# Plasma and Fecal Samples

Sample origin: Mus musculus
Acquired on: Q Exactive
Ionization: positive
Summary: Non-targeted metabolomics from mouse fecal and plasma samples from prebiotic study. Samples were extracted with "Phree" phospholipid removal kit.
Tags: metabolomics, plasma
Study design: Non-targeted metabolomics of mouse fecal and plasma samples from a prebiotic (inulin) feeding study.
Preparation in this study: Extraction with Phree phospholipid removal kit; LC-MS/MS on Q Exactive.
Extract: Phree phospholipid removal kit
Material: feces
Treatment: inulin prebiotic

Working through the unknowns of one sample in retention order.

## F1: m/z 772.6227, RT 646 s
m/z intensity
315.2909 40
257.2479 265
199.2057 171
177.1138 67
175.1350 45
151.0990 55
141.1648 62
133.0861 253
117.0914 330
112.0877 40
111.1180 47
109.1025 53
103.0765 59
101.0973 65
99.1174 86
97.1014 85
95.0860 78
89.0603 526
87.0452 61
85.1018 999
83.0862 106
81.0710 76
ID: Small ions: 141.1648 C10H21+, 133.0861 C6H13O3+, 117.0914 C6H13O2+, 99.1174 C7H15+, 97.1014 C7H13+, 95.0860 C7H11+, 89.0603 C4H9O2+, 85.1018 C6H13+, 83.0862 C6H11+. Often a marker: 133.0861 (polyethylene glycol unit), 89.0603 (polyethylene glycol unit); isomers are possible.

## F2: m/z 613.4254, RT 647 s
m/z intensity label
199.1482 286 C15H19+
197.1325 298 C15H17+
183.1170 258 C14H15+
175.1481 385 C13H19+
173.1325 425 C13H17+
171.1169 350 C13H15+
159.1169 522 C12H15+
157.1012 512 C12H13+
147.1168 410 C11H15+
145.1012 856 C11H13+
143.0856 252 C11H11+
135.1169 399 C10H15+
133.1013 774 C10H13+
131.0856 362 C10H11+
121.1014 628 C9H13+
119.0858 999 C9H11+
109.1015 398 C8H13+
107.0859 599 C8H11+
105.0703 601 C8H9+
95.0860 385 C7H11+
93.0704 522 C7H9+
81.0705 388 C6H9+
ID: Ion formula probably C41H57O4+. (p = 0.72)

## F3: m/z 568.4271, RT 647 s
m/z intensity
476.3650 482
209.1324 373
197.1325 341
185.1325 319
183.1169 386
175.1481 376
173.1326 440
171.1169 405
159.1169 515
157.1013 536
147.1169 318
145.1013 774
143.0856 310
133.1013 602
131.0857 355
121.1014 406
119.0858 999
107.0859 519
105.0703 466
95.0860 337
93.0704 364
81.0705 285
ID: Candidate ion formulas, none certain: C36H59NO2P+ (score 0.11, explains 100%). Small ions: 173.1326 C13H17+, 171.1169 C13H15+, 159.1169 C12H15+, 157.1013 C12H13+, 147.1169 C11H15+, 145.1013 C11H13+, 143.0856 C11H11+, 133.1013 C10H13+, 131.0857 C10H11+, 121.1014 C9H13+, 119.0858 C9H11+, 107.0859 C8H11+, 105.0703 C8H9+, 95.0860 C7H11+, 93.0704 C7H9+, 81.0705 C6H9+.

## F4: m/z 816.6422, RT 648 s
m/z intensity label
357.3364 36
313.3101 82 C20H41O2+
285.2791 50 C18H37O2+
269.2841 28
227.2371 41 C15H31O+
177.1122 161 C8H17O4+
169.1952 26
161.1173 64 C8H17O3+
133.0861 335 C6H13O3+
131.1069 27
131.0705 29
129.0912 37
125.1327 33
117.0913 306 C6H13O2+
113.1329 36
111.1172 103 C8H15+
99.1173 62 C7H15+
97.1017 171 C7H13+
89.0603 999 C4H9O2+
87.0446 182 C4H7O2+
85.1018 521 C6H13+
83.0862 104 C6H11+
ID: Tentatively CCCCCCCCCCCCCOCCOCCOCCOCCOCCOCCOCCOCCOCCOCCOCCOCCOCCCCC or a related isomer (C42H86O13, [M+NH4]+). Class: Organooxygen compounds. (p = 0.52)

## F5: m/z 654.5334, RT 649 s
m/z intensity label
293.2474 658 C19H33O2+
277.2166 198 C18H29O2+
261.2213 211 C18H29O+
243.2106 189 C18H27+
173.1328 227 C13H17+
161.1327 195 C12H17+
147.1169 217 C11H15+
137.1326 236 C10H17+
135.1170 252 C10H15+
133.1013 193 C10H13+
125.0963 187 C8H13O+
123.1171 377 C9H15+
121.1015 300 C9H13+
119.0857 223 C9H11+
109.1016 556 C8H13+
107.0859 307 C8H11+
105.0703 187 C8H9+
97.1017 216 C7H13+
95.0861 998 C7H11+
93.0704 291 C7H9+
83.0862 189 C6H11+
81.0705 999 C6H9+
ID: Ion C38H72NO7+, likely [M+NH4]+ of C38H68O7; structure open. (p = 0.77)

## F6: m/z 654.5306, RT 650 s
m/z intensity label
293.2477 673 C19H33O2+
261.2215 213 C18H29O+
243.2109 241 C18H27+
173.1329 240 C13H17+
159.1169 209 C12H15+
149.1328 199 C11H17+
147.1170 218 C11H15+
137.1327 234 C10H17+
135.1171 274 C10H15+
133.1014 203 C10H13+
131.0858 236 C10H11+
125.0965 224 C8H13O+
123.1171 364 C9H15+
121.1015 332 C9H13+
119.0859 232 C9H11+
109.1016 587 C8H13+
107.0860 297 C8H11+
97.1017 253 C7H13+
95.0861 999 C7H11+
93.0705 314 C7H9+
83.0862 193 C6H11+
81.0706 956 C6H9+
ID: Ion C38H72NO7+, likely [M+NH4]+ of C38H68O7; structure open. (p = 0.77)

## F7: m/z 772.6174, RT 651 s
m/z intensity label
357.3369 56 C22H45O3+
313.3102 72 C20H41O2+
285.2782 57 C18H37O2+
269.2833 33
227.2374 32
177.1126 130 C8H17O4+
161.1176 76 C8H17O3+
133.0862 350 C6H13O3+
131.1071 41 C7H15O2+
131.0705 34
117.0914 287 C6H13O2+
113.1330 38
111.1173 113 C8H15+
109.1016 38
99.1174 82 C7H15+
97.1017 186 C7H13+
95.0860 48 C7H11+
89.0603 999 C4H9O2+
87.0446 191 C4H7O2+
85.1018 534 C6H13+
83.0862 112 C6H11+
81.0705 42 C6H9+
ID: Tentatively CCCCCCCCCCCCCCCCCCOCCOCCOCCOCCOCCOCCOCCOCCOCCOCCOCCO or a related isomer (C40H82O12, [M+NH4]+). Class: Organooxygen compounds. (p = 0.52)

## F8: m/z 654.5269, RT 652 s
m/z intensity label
293.2477 460 C19H33O2+
277.2166 151 C18H29O2+
173.1326 155 C13H17+
159.1170 144 C12H15+
147.1169 142 C11H15+
137.1327 151 C10H17+
135.1170 148 C10H15+
133.0863 208
123.1171 220 C9H15+
121.1015 214 C9H13+
109.1016 353 C8H13+
107.0860 201 C8H11+
103.0757 145 C5H11O2+
103.0395 999 C4H7O3+
97.1018 233 C7H13+
95.0861 694 C7H11+
93.0705 187 C7H9+
89.0603 489
87.0447 162 C4H7O2+
85.1019 222 C6H13+
83.0862 185 C6H11+
81.0705 601 C6H9+
ID: Ion formula probably C38H72NO7+. A better scan would help confirm this. (p = 0.73)

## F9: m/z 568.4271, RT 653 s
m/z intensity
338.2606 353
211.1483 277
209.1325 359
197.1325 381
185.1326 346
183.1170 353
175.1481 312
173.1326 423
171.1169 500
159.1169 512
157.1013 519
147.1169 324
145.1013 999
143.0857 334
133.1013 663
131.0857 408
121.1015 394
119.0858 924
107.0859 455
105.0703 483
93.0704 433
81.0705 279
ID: Candidate ion formulas, none certain: C36H59NO2P+ (score 0.12, explains 100%). Small ions: 173.1326 C13H17+, 171.1169 C13H15+, 159.1169 C12H15+, 157.1013 C12H13+, 147.1169 C11H15+, 145.1013 C11H13+, 143.0857 C11H11+, 133.1013 C10H13+, 131.0857 C10H11+, 121.1015 C9H13+, 119.0858 C9H11+, 107.0859 C8H11+, 105.0703 C8H9+, 93.0704 C7H9+, 81.0705 C6H9+.

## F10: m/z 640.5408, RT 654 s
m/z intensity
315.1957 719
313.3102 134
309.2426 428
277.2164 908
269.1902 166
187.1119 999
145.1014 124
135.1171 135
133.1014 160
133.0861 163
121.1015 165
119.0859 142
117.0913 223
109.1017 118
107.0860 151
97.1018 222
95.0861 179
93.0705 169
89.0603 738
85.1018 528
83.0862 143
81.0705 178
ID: Small ions: 145.1014 C11H13+, 135.1171 C10H15+, 133.1014 C10H13+, 133.0861 C6H13O3+, 121.1015 C9H13+, 119.0859 C9H11+, 117.0913 C6H13O2+, 109.1017 C8H13+, 107.0860 C8H11+, 97.1018 C7H13+, 95.0861 C7H11+, 93.0705 C7H9+, 89.0603 C4H9O2+, 85.1018 C6H13+, 83.0862 C6H11+, 81.0705 C6H9+. Often a marker: 133.0861 (polyethylene glycol unit), 89.0603 (polyethylene glycol unit); isomers are possible.

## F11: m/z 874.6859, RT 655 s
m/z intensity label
357.3371 32
313.3096 70 C20H41O2+
285.2787 102 C18H37O2+
227.2376 80 C15H31O+
177.1122 143 C8H17O4+
169.1948 36
161.1176 57 C8H17O3+
133.0862 371 C6H13O3+
131.1069 37
131.0704 42 C6H11O3+
129.0912 49 C7H13O2+
127.1482 35
117.0913 428 C6H13O2+
113.1329 32
111.1173 120 C8H15+
99.1174 97 C7H15+
97.1017 220 C7H13+
89.0603 999 C4H9O2+
87.0446 181 C4H7O2+
85.1018 742 C6H13+
83.0862 127 C6H11+
81.0704 34
ID: Ion C45H96NO14+, likely [M+NH4]+ of C45H92O14; structure open. (p = 0.71)

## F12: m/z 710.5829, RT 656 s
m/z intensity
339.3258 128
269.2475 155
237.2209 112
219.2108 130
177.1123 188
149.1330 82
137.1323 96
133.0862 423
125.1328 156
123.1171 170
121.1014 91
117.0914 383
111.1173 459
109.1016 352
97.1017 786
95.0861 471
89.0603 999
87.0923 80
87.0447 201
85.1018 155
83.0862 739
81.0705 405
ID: Small ions: 149.1330 C11H17+, 137.1323 C10H17+, 133.0862 C6H13O3+, 125.1328 C9H17+, 123.1171 C9H15+, 121.1014 C9H13+, 117.0914 C6H13O2+, 111.1173 C8H15+, 109.1016 C8H13+, 97.1017 C7H13+, 95.0861 C7H11+, 89.0603 C4H9O2+, 87.0923 C4H11N2+, 87.0447 C4H7O2+, 85.1018 C6H13+, 83.0862 C6H11+, 81.0705 C6H9+. Often a marker: 133.0862 (polyethylene glycol unit), 89.0603 (polyethylene glycol unit); isomers are possible.

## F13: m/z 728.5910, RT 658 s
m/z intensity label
711.5613 44 C38H79O11+ loss of NH3
459.2811 23
385.3680 27
341.3416 41 C22H45O2+
221.1380 31
177.1122 184
133.0861 548
117.0913 79 C6H13O2+
111.1173 47 C8H15+
99.1174 22
97.1017 76 C7H13+
89.0603 999
87.0447 86 C4H7O2+
85.1018 181 C6H13+
83.0862 44 C6H11+
ID: Tentatively CCCCCCCCCCCCCCCCCCOCCOCCOCCOCCOCCOCCOCCOCCOCCOCCO or a related isomer (C38H78O11, [M+NH4]+). Class: Organooxygen compounds. (p = 0.53).
Possible structures for C38H78O11 [M+NH4]+ (probability): CCCCCCCCCCCCCCCCCCOCCOCCOCCOCCOCCOCCOCCOCCOCCOCCO 0.53 | not listed 0.47

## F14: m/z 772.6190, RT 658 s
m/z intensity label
755.5815 32
385.3680 25
341.3411 38
297.3146 20
221.1389 27
177.1125 150 C8H17O4+
133.0861 562 C6H13O3+
131.0706 31
117.0913 108 C6H13O2+
111.1171 60 C8H15+
99.1173 29
97.1017 94 C7H13+
95.0861 39
89.0603 999 C4H9O2+
87.0447 111 C4H7O2+
85.1018 183 C6H13+
83.0862 77 C6H11+
81.0705 30
ID: Tentatively CCCCCCCCCCCCCCCCCCOCCOCCOCCOCCOCCOCCOCCOCCOCCOCCOCCO or a related isomer (C40H82O12, [M+NH4]+). (p = 0.51).
Possible structures for C40H82O12 [M+NH4]+ (probability): CCCCCCCCCCCCCCCCCCOCCOCCOCCOCCOCCOCCOCCOCCOCCOCCOCCO 0.51 | not listed 0.49

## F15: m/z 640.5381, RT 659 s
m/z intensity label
623.5106 82 C34H71O9+ loss of NH3
385.3690 26
371.2279 52 C16H35O9+
341.3414 49 C22H45O2+
221.1381 27
177.1124 179
133.0861 541
131.0703 22
125.1329 22
123.1171 21
121.1015 31
117.0914 63 C6H13O2+
111.1173 50 C8H15+
109.1016 38
99.1173 25
97.1018 89 C7H13+
95.0861 67 C7H11+
89.0603 999
87.0446 46 C4H7O2+
85.1018 189 C6H13+
83.0862 71 C6H11+
81.0705 63 C6H9+
ID: Tentatively CCCCCCCCCCCCCCCCCCOCCOCCOCCOCCOCCOCCOCCOCCO or a related isomer (C34H70O9, [M+NH4]+). Class: Organooxygen compounds. (p = 0.62).
Possible structures for C34H70O9 [M+NH4]+ (probability): CCCCCCCCCCCCCCCCCCOCCOCCOCCOCCOCCOCCOCCOCCO 0.62 | not listed 0.38

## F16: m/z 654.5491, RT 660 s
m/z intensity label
357.3365 186 C22H45O3+
313.3103 115 C20H41O2+
269.2838 92 C18H37O+
221.1380 75
177.1127 86
175.1335 89 C9H19O3+
133.0861 222
131.1068 87 C7H15O2+
125.1327 91 C9H17+
121.1014 76 C9H13+
117.0913 329 C6H13O2+
111.1172 215 C8H15+
109.1016 102 C8H13+
107.0859 65 C8H11+
99.1172 89 C7H15+
97.1017 422 C7H13+
95.0861 149 C7H11+
89.0603 999
87.0446 135 C4H7O2+
85.1018 691 C6H13+
83.0861 283 C6H11+
81.0705 143 C6H9+
ID: Ion C35H76NO9+, likely [M+NH4]+ of C35H72O9; structure open. A better scan would help confirm this. (p = 0.74)

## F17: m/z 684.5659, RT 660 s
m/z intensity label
667.5321 58
341.3422 46 C22H45O2+
307.2262 31
277.2168 28
221.1386 30
177.1124 174
149.1323 31
133.0861 551
121.1015 44 C9H13+
117.0914 86 C6H13O2+
111.1172 45 C8H15+
109.1018 58 C8H13+
107.0860 29
105.0702 34
97.1017 91 C7H13+
95.0862 72 C7H11+
93.0703 36
89.0603 999
87.0446 67 C4H7O2+
85.1018 222 C6H13+
83.0861 90 C6H11+
81.0706 65 C6H9+
ID: [M+NH4]+ of C36H74O10; probably CCCCCCCCCCCCCCCCCCOCCOCCOCCOCCOCCOCCOCCOCCOCCO or a near isomer. (p = 0.71).
Possible structures for C36H74O10 [M+NH4]+ (probability): CCCCCCCCCCCCCCCCCCOCCOCCOCCOCCOCCOCCOCCOCCOCCO 0.71 | not listed 0.29

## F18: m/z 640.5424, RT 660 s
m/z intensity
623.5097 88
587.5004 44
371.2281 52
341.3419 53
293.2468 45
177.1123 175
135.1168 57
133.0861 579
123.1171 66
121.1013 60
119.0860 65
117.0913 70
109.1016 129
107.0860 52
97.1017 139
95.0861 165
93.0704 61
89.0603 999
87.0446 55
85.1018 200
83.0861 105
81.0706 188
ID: Ion formula probably C38H72NO6+. The selected precursor is its M+2 isotope peak. (p = 0.58)

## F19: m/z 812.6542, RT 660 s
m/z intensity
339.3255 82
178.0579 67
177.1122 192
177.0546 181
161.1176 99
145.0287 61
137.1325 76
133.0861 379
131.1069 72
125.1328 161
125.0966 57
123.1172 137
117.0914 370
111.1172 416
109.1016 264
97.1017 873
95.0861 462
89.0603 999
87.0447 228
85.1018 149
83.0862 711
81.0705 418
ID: Small ions: 161.1176 C8H17O3+, 137.1325 C10H17+, 133.0861 C6H13O3+, 131.1069 C7H15O2+, 125.1328 C9H17+, 125.0966 C8H13O+, 123.1172 C9H15+, 117.0914 C6H13O2+, 111.1172 C8H15+, 109.1016 C8H13+, 97.1017 C7H13+, 95.0861 C7H11+, 89.0603 C4H9O2+, 87.0447 C4H7O2+, 85.1018 C6H13+, 83.0862 C6H11+, 81.0705 C6H9+. Often a marker: 133.0861 (polyethylene glycol unit), 89.0603 (polyethylene glycol unit); isomers are possible.

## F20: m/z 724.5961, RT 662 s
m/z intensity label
383.3521 56 C24H47O3+
339.3258 183 C22H43O2+
295.2998 40 C20H39O+
177.1122 210
161.1174 73 C8H17O3+
151.1480 53 C11H19+
139.1481 47 C10H19+
137.1327 83 C10H17+
133.0861 282
131.1069 100 C7H15O2+
125.1327 170 C9H17+
123.1171 154 C9H15+
117.0913 281 C6H13O2+
111.1172 519 C8H15+
109.1016 292 C8H13+
97.1017 894 C7H13+
95.0861 410 C7H11+
89.0603 999
87.0446 160 C4H7O2+
85.1018 180 C6H13+
83.0862 712 C6H11+
81.0705 380 C6H9+
ID: Ion formula probably C39H82NO10+. (p = 0.56).
Possible structures for C39H78O10 [M+NH4]+ (probability): CCCCCCCCC=CCCCCCCCCOCCOCCOCCOCCOCCOCCOCCOCCOCCOC(C)C (in silico) 0.07 | C=CCOCCOCCOCCOCCOCCOCCOCCOCCOCCOCCCCCCCCCCCCCCCCCC 0.06 | not listed 0.87

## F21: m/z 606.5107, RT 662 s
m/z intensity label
571.4721 574 C37H63O4+ loss of H2O + NH3
475.3784 999 C30H51O4+
457.3683 225
425.3418 289
389.3416 685 C26H45O2+
277.2165 374 C18H29O2+
175.1482 242 C13H19+
161.1325 248 C12H17+
145.1014 242 C11H13+
135.1170 353 C10H15+
133.1013 237 C10H13+
125.0964 241 C8H13O+
123.1171 276 C9H15+
121.1015 394 C9H13+
119.0859 351 C9H11+
109.1016 473 C8H13+
107.0859 376 C8H11+
97.1017 325 C7H13+
95.0861 911 C7H11+
93.0704 370 C7H9+
83.0862 239 C6H11+
81.0705 806 C6H9+
ID: Ion formula probably C37H68NO5+. (p = 0.71)

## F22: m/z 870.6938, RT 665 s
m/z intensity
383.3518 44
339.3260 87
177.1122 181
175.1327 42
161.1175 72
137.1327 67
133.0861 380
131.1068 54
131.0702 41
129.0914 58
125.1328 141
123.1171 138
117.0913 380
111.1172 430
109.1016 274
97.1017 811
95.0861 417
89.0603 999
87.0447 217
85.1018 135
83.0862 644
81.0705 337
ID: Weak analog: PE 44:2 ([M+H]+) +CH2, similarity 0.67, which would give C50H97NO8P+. Small ions: 161.1175 C8H17O3+, 137.1327 C10H17+, 133.0861 C6H13O3+, 131.1068 C7H15O2+, 129.0914 C7H13O2+, 125.1328 C9H17+, 123.1171 C9H15+, 117.0913 C6H13O2+, 111.1172 C8H15+, 109.1016 C8H13+, 97.1017 C7H13+, 95.0861 C7H11+, 89.0603 C4H9O2+, 87.0447 C4H7O2+, 85.1018 C6H13+, 83.0862 C6H11+, 81.0705 C6H9+. Often a marker: 133.0861 (polyethylene glycol unit), 89.0603 (polyethylene glycol unit); isomers are possible.
